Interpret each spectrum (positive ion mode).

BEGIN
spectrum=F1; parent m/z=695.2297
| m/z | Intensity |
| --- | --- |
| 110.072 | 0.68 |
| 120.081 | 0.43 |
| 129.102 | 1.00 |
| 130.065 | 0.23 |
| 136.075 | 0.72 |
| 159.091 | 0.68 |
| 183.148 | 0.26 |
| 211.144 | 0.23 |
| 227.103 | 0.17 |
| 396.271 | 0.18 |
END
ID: Low-mass fragments fit 130.065 C9H8N+, 120.081 C8H10N+. Possible markers: 130.065 (indole methylene), 120.081 (phenylalanine immonium). No formula scored well. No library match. Retention time: 392 s.

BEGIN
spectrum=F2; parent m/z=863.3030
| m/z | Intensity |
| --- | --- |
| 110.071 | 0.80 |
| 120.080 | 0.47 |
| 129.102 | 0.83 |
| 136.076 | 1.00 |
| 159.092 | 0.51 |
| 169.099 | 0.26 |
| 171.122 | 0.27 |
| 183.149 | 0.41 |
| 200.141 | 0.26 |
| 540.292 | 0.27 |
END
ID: Low-mass fragments fit 136.076 C8H10NO+. Possible markers: 136.076 (tyrosine immonium). No formula scored well. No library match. Retention time: 393 s.

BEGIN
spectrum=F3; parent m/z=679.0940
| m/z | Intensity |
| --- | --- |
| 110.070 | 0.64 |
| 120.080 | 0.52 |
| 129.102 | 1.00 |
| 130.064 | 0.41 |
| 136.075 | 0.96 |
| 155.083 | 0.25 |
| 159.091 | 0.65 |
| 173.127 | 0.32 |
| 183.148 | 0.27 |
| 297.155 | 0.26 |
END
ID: Low-mass fragments fit 120.080 C8H10N+. Possible markers: 120.080 (phenylalanine immonium). No formula scored well. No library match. Retention time: 395 s.

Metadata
Species: Homo sapiens
Instrument: maXis
Sample: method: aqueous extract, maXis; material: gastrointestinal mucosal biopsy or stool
Data set: Human dataset
